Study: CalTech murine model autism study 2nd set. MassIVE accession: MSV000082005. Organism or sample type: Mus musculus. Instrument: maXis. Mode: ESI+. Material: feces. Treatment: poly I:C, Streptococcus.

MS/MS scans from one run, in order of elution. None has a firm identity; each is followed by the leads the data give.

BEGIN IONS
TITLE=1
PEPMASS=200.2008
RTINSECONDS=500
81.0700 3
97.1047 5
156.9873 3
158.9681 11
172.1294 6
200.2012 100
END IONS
Ion formula probably C12H26NO+.

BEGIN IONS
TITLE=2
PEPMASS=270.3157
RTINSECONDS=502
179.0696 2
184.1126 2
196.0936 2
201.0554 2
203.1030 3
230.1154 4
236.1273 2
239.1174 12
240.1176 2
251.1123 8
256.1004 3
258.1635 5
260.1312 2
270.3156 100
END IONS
Ion formula probably C18H40N+. A better scan would help confirm this.

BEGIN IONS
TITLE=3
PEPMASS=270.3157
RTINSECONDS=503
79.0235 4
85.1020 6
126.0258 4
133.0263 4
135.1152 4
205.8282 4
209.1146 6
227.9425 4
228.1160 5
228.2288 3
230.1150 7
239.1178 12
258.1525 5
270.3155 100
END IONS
Ion formula probably C18H40N+.

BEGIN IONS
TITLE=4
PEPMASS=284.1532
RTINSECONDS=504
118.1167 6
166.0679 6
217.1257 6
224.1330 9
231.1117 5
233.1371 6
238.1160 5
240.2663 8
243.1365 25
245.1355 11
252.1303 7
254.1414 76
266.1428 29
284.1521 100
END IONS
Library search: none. No confident formula. Losses from the precursor: H2O to 266.1428, C2H4O2 to 224.1330.

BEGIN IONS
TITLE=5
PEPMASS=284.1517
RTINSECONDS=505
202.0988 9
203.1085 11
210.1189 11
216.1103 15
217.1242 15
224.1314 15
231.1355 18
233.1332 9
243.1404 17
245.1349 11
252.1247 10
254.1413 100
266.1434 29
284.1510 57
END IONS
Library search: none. Ranked ion formulas (unconfirmed): C14H23ClN3O+ (score 0.24, explains 30%). Losses from the precursor: CH2O to 254.1413, CH4O to 252.1247, C2H4O2 to 224.1314.

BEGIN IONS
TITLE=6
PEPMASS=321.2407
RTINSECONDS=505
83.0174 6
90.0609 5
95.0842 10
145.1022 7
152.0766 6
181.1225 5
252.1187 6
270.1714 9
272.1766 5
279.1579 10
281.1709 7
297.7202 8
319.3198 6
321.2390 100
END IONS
Composition C18H34NaO3+; not identified further. Another ion of the same compound would help confirm this.

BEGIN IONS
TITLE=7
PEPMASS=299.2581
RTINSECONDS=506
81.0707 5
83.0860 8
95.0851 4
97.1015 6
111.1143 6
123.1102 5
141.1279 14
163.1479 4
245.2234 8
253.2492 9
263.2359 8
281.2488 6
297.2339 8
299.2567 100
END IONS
Composition C18H35O3+; not identified further.

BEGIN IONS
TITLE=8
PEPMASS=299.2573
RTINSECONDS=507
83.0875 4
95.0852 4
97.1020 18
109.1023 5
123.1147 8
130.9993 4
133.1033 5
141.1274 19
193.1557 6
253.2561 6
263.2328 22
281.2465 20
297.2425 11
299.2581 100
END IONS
Composition C18H35O3+; not identified further.

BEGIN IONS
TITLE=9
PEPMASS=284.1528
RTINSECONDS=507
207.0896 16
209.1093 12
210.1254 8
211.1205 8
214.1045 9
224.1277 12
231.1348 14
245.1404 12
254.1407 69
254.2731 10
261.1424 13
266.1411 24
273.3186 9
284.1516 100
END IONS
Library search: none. Ranked ion formulas (unconfirmed): C14H23ClN3O+ (score 0.41, explains 33%). Losses from the precursor: H2O to 266.1411.

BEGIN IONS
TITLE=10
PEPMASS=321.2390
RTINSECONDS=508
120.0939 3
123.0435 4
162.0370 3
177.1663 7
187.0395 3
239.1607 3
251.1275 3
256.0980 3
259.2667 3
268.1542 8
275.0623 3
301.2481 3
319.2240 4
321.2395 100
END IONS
Composition C18H34NaO3+; not identified further. Another ion of the same compound would help confirm this.

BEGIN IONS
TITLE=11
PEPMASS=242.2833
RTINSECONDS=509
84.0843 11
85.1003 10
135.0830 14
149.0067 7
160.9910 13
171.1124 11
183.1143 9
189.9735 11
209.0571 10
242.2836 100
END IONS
Ion formula probably C16H36N+.

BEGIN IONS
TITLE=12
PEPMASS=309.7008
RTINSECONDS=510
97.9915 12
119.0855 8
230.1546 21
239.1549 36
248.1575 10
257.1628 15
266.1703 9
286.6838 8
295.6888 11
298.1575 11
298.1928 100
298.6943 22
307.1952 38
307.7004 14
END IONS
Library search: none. No confident formula.

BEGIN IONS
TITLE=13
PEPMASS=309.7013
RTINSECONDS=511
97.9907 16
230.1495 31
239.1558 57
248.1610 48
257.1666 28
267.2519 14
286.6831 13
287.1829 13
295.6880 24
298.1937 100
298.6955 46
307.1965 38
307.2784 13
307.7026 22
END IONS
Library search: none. No confident formula.

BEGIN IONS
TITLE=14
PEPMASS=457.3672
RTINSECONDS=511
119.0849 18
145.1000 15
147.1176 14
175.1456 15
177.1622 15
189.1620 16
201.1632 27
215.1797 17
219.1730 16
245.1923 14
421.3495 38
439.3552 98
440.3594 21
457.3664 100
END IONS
Ion C30H49O3+, likely [M+H]+ of C30H48O3; structure open. A better scan would help confirm this. (p = 0.85).
Fragment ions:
  457.3664 precursor
  439.3552 C30H47O2+ (loss of H2O)
  215.1797 C16H23+
  201.1632 C15H21+
  145.1000 C11H13+
  119.0849 C9H11+

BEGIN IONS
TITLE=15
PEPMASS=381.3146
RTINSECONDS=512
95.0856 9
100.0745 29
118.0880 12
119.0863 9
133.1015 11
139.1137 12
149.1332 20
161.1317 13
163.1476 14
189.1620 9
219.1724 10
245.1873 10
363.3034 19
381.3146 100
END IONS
Ion formula probably C27H41O+.

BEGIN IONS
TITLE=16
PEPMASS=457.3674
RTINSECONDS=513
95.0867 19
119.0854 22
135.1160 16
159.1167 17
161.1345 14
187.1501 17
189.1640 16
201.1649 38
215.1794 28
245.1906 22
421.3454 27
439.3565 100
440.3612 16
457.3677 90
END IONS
Ion C30H49O3+, likely [M+H]+ of C30H48O3; structure open. (p = 0.80).
Fragment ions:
  457.3677 precursor
  439.3565 C30H47O2+ (loss of H2O)
  421.3454 C30H45O+ (loss of 2 H2O)
  245.1906 C17H25O+
  215.1794 C16H23+
  189.1640 C14H21+
  159.1167 C12H15+
  135.1160 C10H15+
  119.0854 C9H11+

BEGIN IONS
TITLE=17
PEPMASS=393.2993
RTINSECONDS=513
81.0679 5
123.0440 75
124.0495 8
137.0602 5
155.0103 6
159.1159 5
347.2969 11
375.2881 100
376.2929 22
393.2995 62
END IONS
Ion C24H41O4+, likely [M+H]+ of C24H40O4; structure open. (p = 0.84).
Fragment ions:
  393.2995 precursor
  375.2881 C24H39O3+ (loss of H2O)
  159.1159 C12H15+
  137.0602 C8H9O2+
  123.0440 C7H7O2+

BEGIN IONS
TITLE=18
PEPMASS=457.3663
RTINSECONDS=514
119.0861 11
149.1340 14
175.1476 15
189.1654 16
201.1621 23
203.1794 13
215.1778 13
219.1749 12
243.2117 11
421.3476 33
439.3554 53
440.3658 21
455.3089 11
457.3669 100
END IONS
Ion C30H49O3+, likely [M+H]+ of C30H48O3; structure open. (p = 0.83).
Fragment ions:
  457.3669 precursor
  440.3658 C30H48O2+•
  439.3554 C30H47O2+ (loss of H2O)
  421.3476 C30H45O+ (loss of 2 H2O)
  219.1749 C15H23O+
  203.1794 C15H23+
  175.1476 C13H19+
  119.0861 C9H11+

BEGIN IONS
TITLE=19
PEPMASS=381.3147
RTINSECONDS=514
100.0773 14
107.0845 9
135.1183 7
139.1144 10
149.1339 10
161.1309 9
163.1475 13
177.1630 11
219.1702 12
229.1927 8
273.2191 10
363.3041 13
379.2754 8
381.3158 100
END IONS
Ion formula probably C27H41O+.

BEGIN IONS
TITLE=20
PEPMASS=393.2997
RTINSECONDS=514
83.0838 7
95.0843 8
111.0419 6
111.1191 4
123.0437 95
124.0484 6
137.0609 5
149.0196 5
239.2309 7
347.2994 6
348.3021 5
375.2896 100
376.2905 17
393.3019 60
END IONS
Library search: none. No confident formula. Losses from the precursor: H2O to 375.2896. Fragments with one fitting formula: 123.0437 C7H7O2+.

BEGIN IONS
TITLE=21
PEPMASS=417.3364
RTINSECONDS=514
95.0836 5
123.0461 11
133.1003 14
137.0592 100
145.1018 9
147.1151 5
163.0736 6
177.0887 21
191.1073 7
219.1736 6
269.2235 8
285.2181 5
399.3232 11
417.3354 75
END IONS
Composition C27H45O3+; not identified further. (p = 0.94).
Possible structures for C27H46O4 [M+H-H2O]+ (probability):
  [16]-Gingerol, CCCCCCCCCCCCCCCC(O)CC(=O)CCc1ccc(O)c(OC)c1: 20%
  something else: 80%
Fragment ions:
  417.3354 precursor
  219.1736 C15H23O+
  191.1073 C12H15O2+
  145.1018 C11H13+
  137.0592 C8H9O2+
  133.1003 C10H13+

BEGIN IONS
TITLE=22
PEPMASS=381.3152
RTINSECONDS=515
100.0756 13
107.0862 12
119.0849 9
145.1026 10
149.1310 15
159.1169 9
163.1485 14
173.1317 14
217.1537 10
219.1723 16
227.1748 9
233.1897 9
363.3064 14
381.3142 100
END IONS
Ion formula probably C27H41O+. A better scan would help confirm this.

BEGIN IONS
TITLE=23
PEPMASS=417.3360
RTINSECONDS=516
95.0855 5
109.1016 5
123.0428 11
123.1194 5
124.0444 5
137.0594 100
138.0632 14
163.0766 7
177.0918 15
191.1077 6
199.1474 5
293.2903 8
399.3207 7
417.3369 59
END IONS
Ion C27H45O3+, likely [M+H]+ of C27H44O3; structure open. (p = 0.84).
Fragment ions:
  417.3369 precursor
  199.1474 C15H19+
  137.0594 C8H9O2+
  109.1016 C8H13+
  95.0855 C7H11+

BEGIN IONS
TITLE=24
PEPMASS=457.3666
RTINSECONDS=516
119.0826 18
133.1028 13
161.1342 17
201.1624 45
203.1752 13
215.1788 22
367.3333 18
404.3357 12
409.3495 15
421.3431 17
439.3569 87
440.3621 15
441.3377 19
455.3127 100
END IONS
Composition C30H49O3+; not identified further.

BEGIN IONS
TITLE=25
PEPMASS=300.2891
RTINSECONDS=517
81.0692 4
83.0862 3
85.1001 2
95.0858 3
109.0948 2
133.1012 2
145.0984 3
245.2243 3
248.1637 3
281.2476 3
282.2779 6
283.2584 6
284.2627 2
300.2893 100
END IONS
Composition C18H38NO2+; not identified further.

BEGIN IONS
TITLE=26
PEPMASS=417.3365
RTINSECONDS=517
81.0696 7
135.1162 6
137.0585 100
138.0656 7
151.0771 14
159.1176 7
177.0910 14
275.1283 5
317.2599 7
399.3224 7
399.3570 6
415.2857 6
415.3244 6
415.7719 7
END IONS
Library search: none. No confident formula. Fragments with one fitting formula: 138.0656 C6H8N3O+, 135.1162 C10H15+, 81.0696 C6H9+.

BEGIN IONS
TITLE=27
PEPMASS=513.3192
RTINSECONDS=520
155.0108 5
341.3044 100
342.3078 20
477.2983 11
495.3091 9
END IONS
Likely the lipid LPG 18:0 (C24H49O9P, [M+H]+). (p = 0.76).
Fragment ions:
  495.3091 C24H48O8P+ (loss of H2O)
  477.2983 C24H46O7P+ (loss of 2 H2O)
  341.3044 C21H41O3+
  155.0108 C3H8O5P+

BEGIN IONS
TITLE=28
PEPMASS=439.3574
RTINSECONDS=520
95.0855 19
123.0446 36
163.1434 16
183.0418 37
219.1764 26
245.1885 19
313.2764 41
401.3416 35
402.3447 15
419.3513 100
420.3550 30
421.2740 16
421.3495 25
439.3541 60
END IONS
Composition C30H47O2+; not identified further. A better scan would help confirm this. Some main peaks are unassigned, so the spectrum may be mixed.

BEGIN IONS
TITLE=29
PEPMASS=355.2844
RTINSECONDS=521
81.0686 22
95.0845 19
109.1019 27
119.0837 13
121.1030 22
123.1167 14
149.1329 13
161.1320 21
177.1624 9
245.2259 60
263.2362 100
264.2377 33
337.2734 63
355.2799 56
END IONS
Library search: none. Ranked ion formulas (unconfirmed): C21H39O4+ (score 0.93, explains 46%). If right, neutral C21H38O4, [M+H]+. If C21H39O4+: fragments: 337.2734 C21H37O3+, 263.2362 C18H31O+, 245.2259 C18H29+, 161.1320 C12H17+, 149.1329 C11H17+, 123.1167 C9H15+, 109.1019 C8H13+, 95.0845 C7H11+. Losses from the precursor: H2O to 337.2734.
